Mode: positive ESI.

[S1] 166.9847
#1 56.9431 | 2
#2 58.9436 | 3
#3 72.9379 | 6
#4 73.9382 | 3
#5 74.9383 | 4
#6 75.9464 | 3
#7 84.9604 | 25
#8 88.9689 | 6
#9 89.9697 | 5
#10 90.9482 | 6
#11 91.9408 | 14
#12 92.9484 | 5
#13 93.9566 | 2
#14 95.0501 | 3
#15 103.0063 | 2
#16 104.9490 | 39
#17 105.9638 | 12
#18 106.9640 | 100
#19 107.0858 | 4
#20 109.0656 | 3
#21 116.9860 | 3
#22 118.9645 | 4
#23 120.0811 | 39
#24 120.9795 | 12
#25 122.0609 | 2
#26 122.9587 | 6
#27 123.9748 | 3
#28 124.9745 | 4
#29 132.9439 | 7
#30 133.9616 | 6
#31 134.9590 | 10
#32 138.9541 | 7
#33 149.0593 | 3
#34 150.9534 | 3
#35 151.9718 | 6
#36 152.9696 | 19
Reads as inorganic or metal-containing ion. Elutes at 894 s. Collision energy 30.

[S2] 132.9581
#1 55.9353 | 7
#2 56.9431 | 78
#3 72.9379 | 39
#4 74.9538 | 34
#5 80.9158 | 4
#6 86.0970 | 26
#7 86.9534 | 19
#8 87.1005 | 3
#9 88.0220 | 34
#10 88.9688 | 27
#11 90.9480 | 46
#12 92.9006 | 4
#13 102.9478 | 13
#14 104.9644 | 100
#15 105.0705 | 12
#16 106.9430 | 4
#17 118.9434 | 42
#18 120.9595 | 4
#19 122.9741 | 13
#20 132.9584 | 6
Reads as inorganic or metal-containing ion. Elutes at 895 s. Collision energy 30.

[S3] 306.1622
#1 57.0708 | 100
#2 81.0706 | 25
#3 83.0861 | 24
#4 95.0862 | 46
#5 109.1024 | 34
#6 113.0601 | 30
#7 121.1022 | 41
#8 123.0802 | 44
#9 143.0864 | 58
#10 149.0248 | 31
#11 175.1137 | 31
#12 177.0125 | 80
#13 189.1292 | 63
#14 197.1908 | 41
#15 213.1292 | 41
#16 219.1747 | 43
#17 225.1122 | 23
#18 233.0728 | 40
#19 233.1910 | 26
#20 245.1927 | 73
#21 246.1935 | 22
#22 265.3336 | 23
Fragments with one fitting formula: 143.0864 C11H11+, 95.0862 C7H11+, 83.0861 C6H11+, 81.0706 C6H9+. No confident formula. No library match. Elutes at 895 s. Collision energy 30.

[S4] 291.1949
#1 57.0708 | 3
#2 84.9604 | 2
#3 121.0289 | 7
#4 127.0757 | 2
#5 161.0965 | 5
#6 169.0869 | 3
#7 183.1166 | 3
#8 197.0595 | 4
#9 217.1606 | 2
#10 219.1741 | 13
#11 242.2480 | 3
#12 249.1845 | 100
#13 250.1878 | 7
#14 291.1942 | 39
Tentative composition C18H27O3+. The call may need more than this one scan. Elutes at 896 s. Collision energy 30.

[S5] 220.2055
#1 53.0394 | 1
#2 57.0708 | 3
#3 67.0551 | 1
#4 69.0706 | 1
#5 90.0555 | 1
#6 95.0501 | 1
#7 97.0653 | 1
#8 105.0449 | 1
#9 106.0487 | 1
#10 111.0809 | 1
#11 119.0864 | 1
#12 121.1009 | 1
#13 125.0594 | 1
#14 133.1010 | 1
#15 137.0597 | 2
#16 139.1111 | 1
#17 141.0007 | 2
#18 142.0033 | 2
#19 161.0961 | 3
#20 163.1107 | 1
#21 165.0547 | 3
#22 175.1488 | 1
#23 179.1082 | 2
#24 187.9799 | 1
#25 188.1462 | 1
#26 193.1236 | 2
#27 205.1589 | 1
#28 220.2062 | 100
Tentative composition C15H26N+. Elutes at 896 s. Collision energy 30.

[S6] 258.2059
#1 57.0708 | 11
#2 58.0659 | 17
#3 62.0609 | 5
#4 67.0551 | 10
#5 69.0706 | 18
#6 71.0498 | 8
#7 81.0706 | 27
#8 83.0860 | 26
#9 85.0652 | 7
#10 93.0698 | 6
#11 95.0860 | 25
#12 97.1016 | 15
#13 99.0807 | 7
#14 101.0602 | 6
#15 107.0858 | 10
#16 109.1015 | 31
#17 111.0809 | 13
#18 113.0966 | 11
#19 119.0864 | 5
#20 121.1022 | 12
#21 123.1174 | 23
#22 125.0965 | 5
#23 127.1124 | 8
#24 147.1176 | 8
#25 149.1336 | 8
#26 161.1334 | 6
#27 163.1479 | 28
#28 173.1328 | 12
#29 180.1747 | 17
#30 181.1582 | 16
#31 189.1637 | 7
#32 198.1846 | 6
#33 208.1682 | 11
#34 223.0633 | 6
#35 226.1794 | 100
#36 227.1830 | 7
The ion is C14H28NO3+. Elutes at 898 s. Collision energy 30.
Annotated peaks: 180.1747 = C12H22N+ (loss of C2H6O3); 173.1328 = C13H17+ (loss of CH11NO3); 163.1479 = C12H19+ (loss of C2H9NO3); 161.1334 = C12H17+ (loss of C2H11NO3); 149.1336 = C11H17+ (loss of C3H11NO3); 147.1176 = C11H15+ (loss of C3H13NO3); 127.1124 = C8H15O+ (loss of C6H13NO2); 125.0965 = C8H13O+ (loss of C6H15NO2); 123.1174 = C9H15+ (loss of C5H13NO3); 121.1022 = C9H13+ (loss of C5H15NO3); 119.0864 = C9H11+ (loss of C5H17NO3); 113.0966 = C7H13O+ (loss of C7H15NO2); 111.0809 = C7H11O+ (loss of C7H17NO2); 109.1015 = C8H13+ (loss of C6H15NO3); 107.0858 = C8H11+ (loss of C6H17NO3); 101.0602 = C5H9O2+ (loss of C9H19NO); 99.0807 = C6H11O+ (loss of C8H17NO2); 97.1016 = C7H13+ (loss of C7H15NO3); 95.0860 = C7H11+ (loss of C7H17NO3); 93.0698 = C7H9+ (loss of C7H19NO3); 85.0652 = C5H9O+ (loss of C9H19NO2); 83.0860 = C6H11+ (loss of C8H17NO3); 81.0706 = C6H9+ (loss of C8H19NO3); 71.0498 = C4H7O+ (loss of C10H21NO2); 69.0706 = C5H9+ (loss of C9H19NO3); 67.0551 = C5H7+ (loss of C9H21NO3); 57.0708 = C4H9+

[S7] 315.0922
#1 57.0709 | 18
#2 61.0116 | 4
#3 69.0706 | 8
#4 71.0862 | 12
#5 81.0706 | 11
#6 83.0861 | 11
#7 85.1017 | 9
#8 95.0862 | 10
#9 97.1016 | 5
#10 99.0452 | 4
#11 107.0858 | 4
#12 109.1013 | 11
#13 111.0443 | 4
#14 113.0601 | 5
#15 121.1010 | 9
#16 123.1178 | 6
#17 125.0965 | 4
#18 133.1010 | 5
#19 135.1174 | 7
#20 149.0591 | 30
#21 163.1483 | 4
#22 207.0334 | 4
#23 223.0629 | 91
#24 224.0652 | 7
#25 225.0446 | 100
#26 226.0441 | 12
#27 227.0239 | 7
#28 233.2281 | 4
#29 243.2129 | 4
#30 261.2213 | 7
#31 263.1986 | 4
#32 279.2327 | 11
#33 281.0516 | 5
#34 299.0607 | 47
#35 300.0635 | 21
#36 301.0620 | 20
Reads as siloxane background ion. Elutes at 898 s. Collision energy 30.

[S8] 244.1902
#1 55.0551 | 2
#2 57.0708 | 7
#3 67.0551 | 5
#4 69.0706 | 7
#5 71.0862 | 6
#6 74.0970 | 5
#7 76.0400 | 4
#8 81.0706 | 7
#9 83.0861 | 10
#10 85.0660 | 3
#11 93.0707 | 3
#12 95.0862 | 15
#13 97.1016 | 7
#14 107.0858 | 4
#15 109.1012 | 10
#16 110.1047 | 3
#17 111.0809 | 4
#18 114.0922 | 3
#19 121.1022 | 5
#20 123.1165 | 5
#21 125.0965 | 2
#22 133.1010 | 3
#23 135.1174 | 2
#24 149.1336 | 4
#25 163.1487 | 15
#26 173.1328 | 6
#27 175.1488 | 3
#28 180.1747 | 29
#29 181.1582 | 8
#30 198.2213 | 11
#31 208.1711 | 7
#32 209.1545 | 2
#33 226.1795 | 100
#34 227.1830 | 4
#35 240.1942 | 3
C13H26NO3+; most likely C13H25NO3 as [M+H]+. No structure assigned. Elutes at 899 s. Collision energy 30.

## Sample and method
Organism: Homo sapiens
MS platform: Agilent 6545 QTOF
Sample: genotype: KDM2B knockdown (shKDM2B); extract: 80% methanol; strain: MDA-MB-231; material: breast cancer cells; chromatography: Reversed phase; Agilent InfityLab Poroshell 120 SB-C18 (100 x 2.1mm, 2.7um)
Title: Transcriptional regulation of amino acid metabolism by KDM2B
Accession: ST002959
